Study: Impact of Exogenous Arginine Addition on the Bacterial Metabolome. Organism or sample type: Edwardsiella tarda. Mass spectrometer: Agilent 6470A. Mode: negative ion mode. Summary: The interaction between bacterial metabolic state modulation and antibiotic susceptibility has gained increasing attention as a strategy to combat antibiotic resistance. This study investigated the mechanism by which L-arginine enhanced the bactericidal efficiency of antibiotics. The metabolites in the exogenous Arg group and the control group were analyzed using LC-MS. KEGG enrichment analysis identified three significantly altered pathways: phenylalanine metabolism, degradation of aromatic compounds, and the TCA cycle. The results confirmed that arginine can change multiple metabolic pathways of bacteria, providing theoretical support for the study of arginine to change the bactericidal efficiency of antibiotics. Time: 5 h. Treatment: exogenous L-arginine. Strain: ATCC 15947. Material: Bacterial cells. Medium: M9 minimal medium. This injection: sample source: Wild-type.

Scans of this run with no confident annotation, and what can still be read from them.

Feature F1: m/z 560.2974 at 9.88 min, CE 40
{78.958, 14}[O3P-] {96.969, 1} {140.011, 2} {152.995, 17}[C3H6O5P-] {196.036, 1} {214.048, 2} {218.758, 4} {267.233, 32}[C17H31O2-] {268.235, 1} {292.060, 6} {295.185, 1} {295.264, 100}[C19H35O2-] {296.266, 3} {492.310, 41} {493.314, 2} {560.299, 19}[C27H47NO9P- precursor]
Identity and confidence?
The ion is C27H47NO9P-. This scan alone may not settle the call.

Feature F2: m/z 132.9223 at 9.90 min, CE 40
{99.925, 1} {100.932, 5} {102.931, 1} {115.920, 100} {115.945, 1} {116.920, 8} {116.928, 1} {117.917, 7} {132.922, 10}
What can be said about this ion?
Reads as inorganic or metal-containing ion.

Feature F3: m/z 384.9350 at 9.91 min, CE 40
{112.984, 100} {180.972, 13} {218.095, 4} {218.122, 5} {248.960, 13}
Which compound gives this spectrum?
Reads as salt cluster ion (C6O6F9Na2-).

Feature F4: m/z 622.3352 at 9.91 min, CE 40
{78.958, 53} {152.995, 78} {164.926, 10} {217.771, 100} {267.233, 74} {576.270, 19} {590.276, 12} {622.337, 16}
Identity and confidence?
The ion is C29H53NO11P-. This scan alone may not settle the call. The spectrum may be mixed.

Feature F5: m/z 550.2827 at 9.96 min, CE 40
{68.093, 4} {78.958, 58}[O3P-] {96.969, 4}[H2O4P-] {152.995, 100}[C3H6O5P-] {173.090, 4} {178.849, 4} {185.005, 3} {217.909, 5} {217.947, 18} {217.982, 6} {224.843, 5} {255.232, 6}[C16H31O2-] {267.233, 18}[C17H31O2-] {295.265, 22} {370.380, 4} {405.426, 4} {421.236, 41} {492.311, 7}
Which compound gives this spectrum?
Tentatively CCCCCCCC=CCCCCCCCC(=O)OCC(O)COP(=O)(O)OCC(NC(C)=O)C(=O)O or a related isomer (C25H46NO10P, [M-H]-). Likely class: Glycerophospholipids.
Candidates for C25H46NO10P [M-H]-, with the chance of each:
  CCCCCCCC=CCCCCCCCC(=O)OCC(O)COP(=O)(O)OCC(NC(C)=O)C(=O)O (0.39)
  none of these (0.61)

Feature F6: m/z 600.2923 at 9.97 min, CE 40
{78.958, 40}[O3P-] {96.969, 7}[H2O4P-] {112.039, 19}[C5H6NO2-] {128.117, 5} {152.995, 100} {221.250, 14} {221.276, 9} {258.017, 7} {267.233, 38} {279.234, 7} {292.060, 13} {314.042, 8} {332.053, 16}[C12H15NO8P-] {600.292, 71}[C27H48NNaO10P- precursor]
Best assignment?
Likely the lipid PS 21:1 (C27H50NO10P, [M+Na-2H]-). This ion alone may not settle the call.

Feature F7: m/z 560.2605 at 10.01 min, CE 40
{78.958, 41}[O3P-] {96.968, 4} {152.995, 71} {224.033, 1} {267.233, 100} {268.235, 2} {292.059, 13} {295.264, 12}[C19H35O2-] {421.235, 1} {492.266, 12}
Best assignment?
C24H44NNaO10P-; most likely C23H44NO8P as [M-H+HCOONa]-. No structure assigned. Likely class: Glycerophospholipids. This ion alone may not settle the call. The spectrum may be mixed.

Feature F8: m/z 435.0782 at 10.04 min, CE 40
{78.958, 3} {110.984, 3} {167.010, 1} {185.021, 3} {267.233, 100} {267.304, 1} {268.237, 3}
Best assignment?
Reads as multiply charged ion. This ion alone may not settle the call. The spectrum may be mixed.
